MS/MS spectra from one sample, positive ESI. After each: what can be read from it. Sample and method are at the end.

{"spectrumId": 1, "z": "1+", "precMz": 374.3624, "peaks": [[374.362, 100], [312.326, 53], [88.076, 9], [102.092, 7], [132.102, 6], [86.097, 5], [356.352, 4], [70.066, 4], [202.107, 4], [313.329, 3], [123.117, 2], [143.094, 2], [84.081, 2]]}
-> Ion C22H48NO3+, likely [M+H]+ of C22H47NO3; structure open. Observed at 2.8 min. Collision energy 35.

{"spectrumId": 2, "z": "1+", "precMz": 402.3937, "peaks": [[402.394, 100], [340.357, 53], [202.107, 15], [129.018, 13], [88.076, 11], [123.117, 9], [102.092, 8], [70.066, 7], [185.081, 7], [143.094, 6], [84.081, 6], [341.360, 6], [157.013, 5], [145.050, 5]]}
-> Ion C24H52NO3+, likely [M+H]+ of C24H51NO3; structure open. Observed at 2.9 min. Collision energy 35.
Chance of each structure for C24H51NO3 [M+H]+: 2-[2-(2-hydroxyethoxy)ethyl-octadecylamino]ethanol, CCCCCCCCCCCCCCCCCCN(CCO)CCOCCO: 0.29; something else: 0.71
Peak assignments: m/z 70.066 C4H8N+; m/z 84.081 C5H10N+; m/z 88.076 C4H10NO+; m/z 102.092 C5H12NO+; m/z 123.117 C9H15+; m/z 340.357 C22H46NO+; m/z 402.394 C24H52NO3+ (precursor)

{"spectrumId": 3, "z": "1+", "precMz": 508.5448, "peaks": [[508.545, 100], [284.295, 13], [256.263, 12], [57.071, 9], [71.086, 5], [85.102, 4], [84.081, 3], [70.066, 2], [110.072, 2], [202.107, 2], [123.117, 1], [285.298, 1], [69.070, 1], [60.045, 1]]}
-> Ion C34H70NO+, likely [M+H]+ of C34H69NO; structure open. Observed at 2.9 min. Collision energy 35.
Peak assignments: m/z 57.071 C4H9+; m/z 60.045 C2H6NO+; m/z 69.070 C5H9+; m/z 70.066 C4H8N+; m/z 71.086 C5H11+; m/z 84.081 C5H10N+; m/z 85.102 C6H13+; m/z 123.117 C9H15+; m/z 256.263 C16H34NO+; m/z 284.295 C18H38NO+; m/z 508.545 C34H70NO+ (precursor)

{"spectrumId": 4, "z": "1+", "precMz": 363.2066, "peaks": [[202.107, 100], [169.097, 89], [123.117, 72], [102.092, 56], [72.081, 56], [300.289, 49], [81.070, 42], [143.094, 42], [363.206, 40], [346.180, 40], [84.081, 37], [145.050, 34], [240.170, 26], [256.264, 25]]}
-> By mass alone: 169.097 C8H13N2O2+, 123.117 C9H15+, 102.092 C5H12NO+, 84.081 C5H10N+, 81.070 C6H9+, 72.081 C4H10N+. Often a marker: 84.081 (lysine or pipecolate immonium); isomers are possible. Formula: undetermined. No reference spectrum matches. The spectrum may be mixed. Observed at 2.6 min. Collision energy 35.

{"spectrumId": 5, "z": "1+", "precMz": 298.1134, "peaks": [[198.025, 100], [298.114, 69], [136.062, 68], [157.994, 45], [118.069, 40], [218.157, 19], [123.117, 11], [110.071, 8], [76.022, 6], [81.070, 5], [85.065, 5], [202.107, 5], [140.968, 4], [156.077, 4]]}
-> Neutral losses: SO3 to 218.157, C6H10O5 to 136.062. By mass alone: 136.062 C5H6N5+, 110.071 C5H8N3+, 85.065 C5H9O+, 81.070 C6H9+. Often a marker: 136.062 (protonated adenine); isomers are possible. Formula: undetermined. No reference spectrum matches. Observed at 3.0 min. Collision energy 35.

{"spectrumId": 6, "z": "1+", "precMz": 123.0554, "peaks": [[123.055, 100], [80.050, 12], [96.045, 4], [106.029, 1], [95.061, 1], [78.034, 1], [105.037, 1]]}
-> [M+H]+ of C6H6N2O; probably Nicotinamide, NC(=O)c1cccnc1 or a near isomer. Class: Pyridines and derivatives. Observed at 3.2 min. Collision energy 35.
Chance of each structure for C6H6N2O [M+H]+: Nicotinamide, NC(=O)c1cccnc1: 0.44; something else: 0.56
Peak assignments: m/z 78.034 C5H4N+; m/z 80.050 C5H6N+; m/z 95.061 C5H7N2+; m/z 96.045 C5H6NO+; m/z 106.029 C6H4NO+; m/z 123.055 C6H7N2O+ (precursor)

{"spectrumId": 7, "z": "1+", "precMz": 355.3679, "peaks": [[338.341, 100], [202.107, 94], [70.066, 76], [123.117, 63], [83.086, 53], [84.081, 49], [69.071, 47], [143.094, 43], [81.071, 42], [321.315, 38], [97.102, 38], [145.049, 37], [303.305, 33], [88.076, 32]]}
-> Ion C22H47N2O+, likely [M+NH4]+ of C22H43NO; structure open. Observed at 2.6 min. Collision energy 35.
Peak assignments: m/z 69.071 C5H9+; m/z 70.066 C4H8N+; m/z 81.071 C6H9+; m/z 83.086 C6H11+; m/z 84.081 C5H10N+; m/z 88.076 C4H10NO+; m/z 97.102 C7H13+; m/z 123.117 C9H15+; m/z 338.341 C22H44NO+

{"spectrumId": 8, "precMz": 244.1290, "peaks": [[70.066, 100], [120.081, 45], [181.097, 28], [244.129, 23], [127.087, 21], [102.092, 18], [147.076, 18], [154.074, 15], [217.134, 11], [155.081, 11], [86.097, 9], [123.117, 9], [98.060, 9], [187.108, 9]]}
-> [M+H]+ of C10H17N3O4; probably Pro-Gln, NC(=O)CCC(NC(=O)C1CCCN1)C(=O)O or a near isomer. Class: Carboxylic acids and derivatives. Observed at 3.0 min. Collision energy 35.
Chance of each structure for C10H17N3O4 [M+H]+: Pro-Gln, NC(=O)CCC(NC(=O)C1CCCN1)C(=O)O: 0.19; something else: 0.81
Peak assignments: m/z 70.066 C4H8N+; m/z 86.097 C5H12N+; m/z 98.060 C5H8NO+; m/z 102.092 C5H12NO+; m/z 120.081 C8H10N+; m/z 123.117 C9H15+; m/z 127.087 C6H11N2O+; m/z 147.076 C5H11N2O3+; m/z 154.074 C7H10N2O2+•; m/z 155.081 C7H11N2O2+; m/z 181.097 C9H13N2O2+; m/z 187.108 C8H15N2O3+; m/z 244.129 C10H18N3O4+ (precursor)

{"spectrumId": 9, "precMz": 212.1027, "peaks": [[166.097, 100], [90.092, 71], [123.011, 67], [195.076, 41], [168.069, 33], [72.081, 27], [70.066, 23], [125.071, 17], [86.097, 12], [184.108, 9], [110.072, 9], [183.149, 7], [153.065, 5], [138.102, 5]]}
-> Neutral losses: NH3 to 195.076, CH2O2 to 166.097. By mass alone: 166.097 C8H12N3O+, 138.102 C7H12N3+, 125.071 C6H9N2O+, 110.072 C5H8N3+, 90.092 C4H12NO+, 86.097 C5H12N+, 72.081 C4H10N+, 70.066 C4H8N+. Often a marker: 70.066 (proline immonium); isomers are possible. Formula: undetermined. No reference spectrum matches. The spectrum may be mixed. Observed at 3.0 min. Collision energy 35.

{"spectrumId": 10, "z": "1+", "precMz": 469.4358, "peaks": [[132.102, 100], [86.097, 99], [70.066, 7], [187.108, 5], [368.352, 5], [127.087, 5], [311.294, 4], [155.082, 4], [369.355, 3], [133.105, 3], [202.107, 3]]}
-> Tentative composition C28H57N2O3+. Class: Carboxylic acids and derivatives. Observed at 2.7 min. Collision energy 35.
Peak assignments: m/z 70.066 C4H8N+; m/z 86.097 C5H12N+; m/z 127.087 C6H11N2O+; m/z 132.102 C6H14NO2+; m/z 155.082 C7H11N2O2+; m/z 187.108 C8H15N2O3+; m/z 311.294 C20H39O2+; m/z 368.352 C23H46NO2+

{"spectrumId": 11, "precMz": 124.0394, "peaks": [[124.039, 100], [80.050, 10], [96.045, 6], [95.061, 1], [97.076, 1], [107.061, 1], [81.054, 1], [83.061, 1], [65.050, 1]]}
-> [M+H]+ of C6H5NO2; best candidate, uncertain: nicotinic acid, O=C(O)c1cccnc1. Class: Pyridines and derivatives. A better scan would help confirm this. Observed at 3.0 min. Collision energy 35.
Chance of each structure for C6H5NO2 [M+H]+: nicotinic acid, O=C(O)c1cccnc1: 0.63; Isonicotinic acid, O=C(O)c1ccncc1: 0.15; 1H-azepine-2,5-dione, O=c1cc[nH]c(=O)cc1: 0.03; something else: 0.19
Peak assignments: m/z 80.050 C5H6N+; m/z 96.045 C5H6NO+; m/z 124.039 C6H6NO2+ (precursor)

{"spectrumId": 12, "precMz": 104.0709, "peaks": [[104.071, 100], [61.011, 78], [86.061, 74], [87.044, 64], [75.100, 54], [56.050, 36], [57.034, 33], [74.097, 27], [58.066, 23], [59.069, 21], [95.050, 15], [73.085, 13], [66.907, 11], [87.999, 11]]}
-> Ion C4H10NO2+, likely [M+H]+ of C4H9NO2; structure open. Observed at 2.8 min. Collision energy 35.
Chance of each structure for C4H9NO2 [M+H]+: 3-aminoisobutanoic acid, CC(CN)C(=O)O: 0.17; something else: 0.83
Peak assignments: m/z 56.050 C3H6N+; m/z 57.034 C3H5O+; m/z 58.066 C3H8N+; m/z 86.061 C4H8NO+; m/z 87.044 C4H7O2+; m/z 104.071 C4H10NO2+ (precursor)

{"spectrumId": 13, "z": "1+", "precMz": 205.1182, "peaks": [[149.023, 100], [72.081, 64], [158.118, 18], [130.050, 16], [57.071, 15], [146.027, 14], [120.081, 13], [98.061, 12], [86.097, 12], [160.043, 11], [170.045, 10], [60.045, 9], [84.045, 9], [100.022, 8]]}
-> Ion C8H17N2O4+, likely [M+H]+ of C8H16N2O4; structure open. The spectrum may be mixed. Observed at 2.9 min. Collision energy 35.

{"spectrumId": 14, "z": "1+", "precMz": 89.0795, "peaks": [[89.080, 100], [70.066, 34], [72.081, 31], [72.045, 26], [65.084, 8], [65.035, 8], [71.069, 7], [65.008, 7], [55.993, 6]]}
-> Formula: undetermined. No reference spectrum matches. Observed at 2.8 min. Collision energy 35.

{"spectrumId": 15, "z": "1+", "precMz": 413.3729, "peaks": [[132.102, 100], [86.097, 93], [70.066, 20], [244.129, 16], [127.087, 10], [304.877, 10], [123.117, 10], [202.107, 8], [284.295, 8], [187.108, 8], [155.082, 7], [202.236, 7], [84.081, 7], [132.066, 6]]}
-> Tentative composition C24H49N2O3+. Class: Carboxylic acids and derivatives. Observed at 2.7 min. Collision energy 35.
Peak assignments: m/z 70.066 C4H8N+; m/z 84.081 C5H10N+; m/z 86.097 C5H12N+; m/z 123.117 C9H15+; m/z 127.087 C6H11N2O+; m/z 132.066 C5H10NO3+; m/z 132.102 C6H14NO2+; m/z 155.082 C7H11N2O2+; m/z 187.108 C8H15N2O3+; m/z 284.295 C18H38NO+

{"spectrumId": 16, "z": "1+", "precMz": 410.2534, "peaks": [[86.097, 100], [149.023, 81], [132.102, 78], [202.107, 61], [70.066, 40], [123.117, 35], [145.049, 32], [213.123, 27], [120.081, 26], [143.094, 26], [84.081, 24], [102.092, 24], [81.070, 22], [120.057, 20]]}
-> Tentative composition C22H36NO6+. Observed at 2.6 min. Collision energy 35.
Peak assignments: m/z 70.066 C4H8N+; m/z 81.070 C6H9+; m/z 84.081 C5H10N+; m/z 86.097 C5H12N+; m/z 102.092 C5H12NO+; m/z 120.057 C8H8O+•; m/z 120.081 C8H10N+; m/z 123.117 C9H15+; m/z 132.102 C6H14NO2+; m/z 145.049 C6H9O4+; m/z 149.023 C8H5O3+; m/z 202.107 C9H16NO4+

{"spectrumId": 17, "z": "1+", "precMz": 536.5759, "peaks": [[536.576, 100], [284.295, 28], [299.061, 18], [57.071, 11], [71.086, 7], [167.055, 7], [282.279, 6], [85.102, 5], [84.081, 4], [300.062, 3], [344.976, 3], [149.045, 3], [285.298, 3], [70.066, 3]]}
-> By mass alone: 149.045 C5H9O5+, 85.102 C6H13+, 84.081 C5H10N+, 71.086 C5H11+. Formula: undetermined. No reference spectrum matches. Observed at 3.1 min. Collision energy 35.

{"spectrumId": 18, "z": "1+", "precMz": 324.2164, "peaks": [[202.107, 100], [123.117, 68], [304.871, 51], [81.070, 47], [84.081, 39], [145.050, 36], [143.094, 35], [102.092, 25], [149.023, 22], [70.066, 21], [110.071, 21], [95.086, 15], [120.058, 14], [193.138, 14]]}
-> Tentative composition C18H30NO4+. Observed at 2.8 min. Collision energy 35.
Peak assignments: m/z 70.066 C4H8N+; m/z 81.070 C6H9+; m/z 84.081 C5H10N+; m/z 95.086 C7H11+; m/z 102.092 C5H12NO+; m/z 120.058 C8H8O+•; m/z 123.117 C9H15+; m/z 145.050 C6H9O4+; m/z 149.023 C8H5O3+; m/z 202.107 C9H16NO4+

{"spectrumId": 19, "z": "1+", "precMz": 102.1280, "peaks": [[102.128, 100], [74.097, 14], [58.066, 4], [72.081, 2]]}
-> [M+H]+ of C6H15N; best candidate, uncertain: Triethylamine, CCN(CC)CC. Class: Organonitrogen compounds. Observed at 2.6 min. Collision energy 35.
Chance of each structure for C6H15N [M+H]+: Triethylamine, CCN(CC)CC: 0.55; something else: 0.45
Peak assignments: m/z 58.066 C3H8N+; m/z 72.081 C4H10N+; m/z 74.097 C4H12N+; m/z 102.128 C6H16N+ (precursor)

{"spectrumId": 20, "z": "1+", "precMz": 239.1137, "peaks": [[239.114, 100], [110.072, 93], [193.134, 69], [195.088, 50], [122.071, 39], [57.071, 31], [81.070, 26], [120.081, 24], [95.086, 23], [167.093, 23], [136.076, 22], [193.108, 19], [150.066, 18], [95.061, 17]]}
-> Tentative composition C10H15N4O3+. Observed at 2.6 min. Collision energy 35.
Peak assignments: m/z 57.071 C4H9+; m/z 81.070 C6H9+; m/z 95.061 C5H7N2+; m/z 95.086 C7H11+; m/z 110.072 C5H8N3+; m/z 120.081 C8H10N+; m/z 122.071 C6H8N3+; m/z 136.076 C8H10NO+; m/z 150.066 C7H8N3O+; m/z 167.093 C7H11N4O+; m/z 193.108 C9H13N4O+; m/z 195.088 C8H11N4O2+; m/z 239.114 C10H15N4O3+ (precursor)

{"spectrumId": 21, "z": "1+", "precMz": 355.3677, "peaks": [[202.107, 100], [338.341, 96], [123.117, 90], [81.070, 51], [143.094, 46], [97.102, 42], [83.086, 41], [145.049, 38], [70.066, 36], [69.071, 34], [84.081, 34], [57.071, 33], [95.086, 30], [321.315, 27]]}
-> Ion formula C22H47N2O+; adduct and structure open. Observed at 3.0 min. Collision energy 35.
Peak assignments: m/z 57.071 C4H9+; m/z 69.071 C5H9+; m/z 70.066 C4H8N+; m/z 81.070 C6H9+; m/z 83.086 C6H11+; m/z 84.081 C5H10N+; m/z 95.086 C7H11+; m/z 97.102 C7H13+; m/z 123.117 C9H15+; m/z 338.341 C22H44NO+

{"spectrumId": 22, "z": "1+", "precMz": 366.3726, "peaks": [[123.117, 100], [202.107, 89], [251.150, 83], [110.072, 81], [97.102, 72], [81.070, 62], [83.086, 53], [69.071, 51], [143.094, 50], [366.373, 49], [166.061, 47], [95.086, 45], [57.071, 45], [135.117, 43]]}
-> Tentatively the lipid FA 24:1 amide (C24H47NO, [M+H]+). Observed at 3.1 min. Collision energy 35.
Peak assignments: m/z 57.071 C4H9+; m/z 69.071 C5H9+; m/z 81.070 C6H9+; m/z 83.086 C6H11+; m/z 95.086 C7H11+; m/z 97.102 C7H13+; m/z 123.117 C9H15+; m/z 135.117 C10H15+; m/z 366.373 C24H48NO+ (precursor)

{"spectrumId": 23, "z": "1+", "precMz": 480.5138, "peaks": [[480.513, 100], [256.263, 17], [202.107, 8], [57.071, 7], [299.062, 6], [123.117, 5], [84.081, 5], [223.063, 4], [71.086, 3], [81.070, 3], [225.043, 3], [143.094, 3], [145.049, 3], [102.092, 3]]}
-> Ion C32H66NO+, likely [M+H]+ of C32H65NO; structure open. Observed at 3.0 min. Collision energy 35.
Peak assignments: m/z 57.071 C4H9+; m/z 71.086 C5H11+; m/z 81.070 C6H9+; m/z 84.081 C5H10N+; m/z 102.092 C5H12NO+; m/z 123.117 C9H15+; m/z 256.263 C16H34NO+; m/z 480.513 C32H66NO+ (precursor)

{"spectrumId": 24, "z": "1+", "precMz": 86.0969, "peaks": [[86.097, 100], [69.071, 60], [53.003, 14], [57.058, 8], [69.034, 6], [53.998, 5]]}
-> Neutral losses: NH3 to 69.071. By mass alone: 69.071 C5H9+. Formula: undetermined. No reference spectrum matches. Observed at 2.7 min. Collision energy 35.

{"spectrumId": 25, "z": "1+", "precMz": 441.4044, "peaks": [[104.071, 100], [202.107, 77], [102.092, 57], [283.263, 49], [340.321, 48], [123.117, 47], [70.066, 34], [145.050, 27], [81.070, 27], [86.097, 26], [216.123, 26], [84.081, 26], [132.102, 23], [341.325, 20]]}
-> By mass alone: 132.102 C6H14NO2+, 123.117 C9H15+, 104.071 C4H10NO2+, 102.092 C5H12NO+, 86.097 C5H12N+, 84.081 C5H10N+, 81.070 C6H9+, 70.066 C4H8N+. Often a marker: 86.097 (leucine or isoleucine immonium), 84.081 (lysine or pipecolate immonium), 70.066 (proline immonium); isomers are possible. Formula: undetermined. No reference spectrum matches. Observed at 3.1 min. Collision energy 35.

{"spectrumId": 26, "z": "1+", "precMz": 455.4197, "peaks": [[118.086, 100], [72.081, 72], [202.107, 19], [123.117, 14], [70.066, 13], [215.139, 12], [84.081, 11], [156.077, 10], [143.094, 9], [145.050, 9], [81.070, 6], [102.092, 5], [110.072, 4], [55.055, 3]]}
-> Formula candidates: C27H55N2O3+ (score 0.63, explains 70%). The first would be C27H54N2O3 as [M+H]+. If C27H55N2O3+: main product ions: 215.139 C10H19N2O3+, 123.117 C9H15+, 118.086 C5H12NO2+, 102.092 C5H12NO+, 84.081 C5H10N+, 81.070 C6H9+, 72.081 C4H10N+, 70.066 C4H8N+. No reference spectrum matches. Observed at 3.1 min. Collision energy 35.

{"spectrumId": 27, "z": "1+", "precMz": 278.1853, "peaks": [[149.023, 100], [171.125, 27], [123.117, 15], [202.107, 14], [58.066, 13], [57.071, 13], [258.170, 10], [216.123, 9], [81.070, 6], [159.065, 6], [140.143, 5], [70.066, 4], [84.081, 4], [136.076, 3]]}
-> By mass alone: 123.117 C9H15+, 81.070 C6H9+. Formula: undetermined. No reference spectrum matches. Observed at 2.7 min. Collision energy 35.

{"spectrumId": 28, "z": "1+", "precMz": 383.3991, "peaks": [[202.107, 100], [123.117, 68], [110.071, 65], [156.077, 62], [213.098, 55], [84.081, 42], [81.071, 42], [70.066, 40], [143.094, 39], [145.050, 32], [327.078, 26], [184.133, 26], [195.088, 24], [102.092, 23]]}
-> Tentative composition C24H51N2O+. Another ion of the same compound would help confirm this. Some main peaks are unassigned, so the spectrum may be mixed. Observed at 2.8 min. Collision energy 35.

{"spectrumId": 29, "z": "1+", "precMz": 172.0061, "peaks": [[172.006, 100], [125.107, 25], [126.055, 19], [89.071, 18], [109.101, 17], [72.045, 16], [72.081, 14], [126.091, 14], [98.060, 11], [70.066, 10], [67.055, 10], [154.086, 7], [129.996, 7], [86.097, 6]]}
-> Formula: undetermined. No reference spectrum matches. The spectrum may be mixed. Observed at 3.0 min. Collision energy 35.

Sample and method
Source: Bacteroides thetaiotaomicron
Mass spectrometer: Thermo Q-Exactive HF
This injection: strain: ATCC 29148; material: microbial cells; treatment: 13C-labelled inulin tracer; method: HILIC-HRMS; time: 24 h; sample source: Bacteroides thetaiotaomicron cells
Data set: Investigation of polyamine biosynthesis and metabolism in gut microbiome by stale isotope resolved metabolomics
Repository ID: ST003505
